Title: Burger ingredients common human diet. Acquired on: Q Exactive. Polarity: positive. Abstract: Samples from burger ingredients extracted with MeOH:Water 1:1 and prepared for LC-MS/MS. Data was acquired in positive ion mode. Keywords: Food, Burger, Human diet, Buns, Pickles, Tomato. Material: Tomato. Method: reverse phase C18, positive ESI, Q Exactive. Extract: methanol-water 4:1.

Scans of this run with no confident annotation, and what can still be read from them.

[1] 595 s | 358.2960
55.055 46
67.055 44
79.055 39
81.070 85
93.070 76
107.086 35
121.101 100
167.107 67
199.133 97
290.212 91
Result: Ion formula probably C20H40NO4+. A better scan would help confirm this.
Peaks:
- m/z 55.055 C4H7+
- m/z 67.055 C5H7+
- m/z 79.055 C6H7+
- m/z 81.070 C6H9+
- m/z 93.070 C7H9+
- m/z 107.086 C8H11+
- m/z 167.107 C10H15O2+
- m/z 199.133 C11H19O3+

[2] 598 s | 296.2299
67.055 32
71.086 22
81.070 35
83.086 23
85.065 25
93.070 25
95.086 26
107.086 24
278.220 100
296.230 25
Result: The ion is C18H31O3+. What was isolated is the M+1 isotope of that ion.

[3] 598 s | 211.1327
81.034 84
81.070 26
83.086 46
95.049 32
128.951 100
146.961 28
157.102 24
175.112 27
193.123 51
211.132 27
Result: Likely formula C12H18O3 ([M+H]+, ion C12H19O3+).
Peaks:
- m/z 81.034 C5H5O+
- m/z 81.070 C6H9+
- m/z 83.086 C6H11+
- m/z 95.049 C6H7O+
- m/z 157.102 C12H13+
- m/z 175.112 C12H15O+
- m/z 193.123 C12H17O2+
- m/z 211.132 precursor
Possible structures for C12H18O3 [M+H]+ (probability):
- 2-furan-octanoic acid, O=C(O)CCCCCCCc1ccco1: 38%
- none of these: 62%

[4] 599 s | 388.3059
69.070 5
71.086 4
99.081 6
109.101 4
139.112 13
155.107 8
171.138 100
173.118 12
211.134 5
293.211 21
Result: Likely formula C21H38O5 ([M+NH4]+, ion C21H42NO5+).
Peaks:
- m/z 69.070 C5H9+
- m/z 99.081 C6H11O+
- m/z 109.101 C8H13+
- m/z 139.112 C9H15O+
- m/z 155.107 C9H15O2+
- m/z 171.138 C10H19O2+
- m/z 173.118 C9H17O3+
- m/z 211.134 C12H19O3+
- m/z 293.211 C18H29O3+

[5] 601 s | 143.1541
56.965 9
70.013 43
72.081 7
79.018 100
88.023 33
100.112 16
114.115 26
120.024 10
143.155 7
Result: Ion formula probably C8H19N2+. This spectrum alone may not be enough to confirm it. Much of the strong signal is not assigned to this ion.

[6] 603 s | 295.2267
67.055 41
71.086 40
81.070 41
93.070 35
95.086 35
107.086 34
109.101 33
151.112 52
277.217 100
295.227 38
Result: Likely formula C18H30O3 ([M+H]+, ion C18H31O3+). Likely class: Fatty Acyls.
Peaks:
- m/z 67.055 C5H7+
- m/z 71.086 C5H11+
- m/z 81.070 C6H9+
- m/z 93.070 C7H9+
- m/z 95.086 C7H11+
- m/z 107.086 C8H11+
- m/z 109.101 C8H13+
- m/z 151.112 C10H15O+
- m/z 277.217 C18H29O2+
- m/z 295.227 precursor

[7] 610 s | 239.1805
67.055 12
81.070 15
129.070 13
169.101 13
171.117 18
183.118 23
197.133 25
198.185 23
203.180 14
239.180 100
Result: Ion formula probably C18H23+. A better scan would help confirm this.
Peaks:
- m/z 67.055 C5H7+
- m/z 81.070 C6H9+
- m/z 129.070 C10H9+
- m/z 169.101 C13H13+
- m/z 171.117 C13H15+
- m/z 183.118 C14H15+
- m/z 197.133 C15H17+
- m/z 239.180 precursor

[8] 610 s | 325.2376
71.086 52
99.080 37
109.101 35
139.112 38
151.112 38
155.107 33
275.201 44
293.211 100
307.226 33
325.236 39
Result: Tentatively the lipid FA 18:3;O2 methyl ester (C19H32O4, [M+H]+).
Peaks:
- m/z 71.086 C5H11+
- m/z 99.080 C6H11O+
- m/z 109.101 C8H13+
- m/z 139.112 C9H15O+
- m/z 151.112 C10H15O+
- m/z 155.107 C9H15O2+
- m/z 275.201 C18H27O2+
- m/z 293.211 C18H29O3+
- m/z 307.226 C19H31O3+
- m/z 325.236 precursor
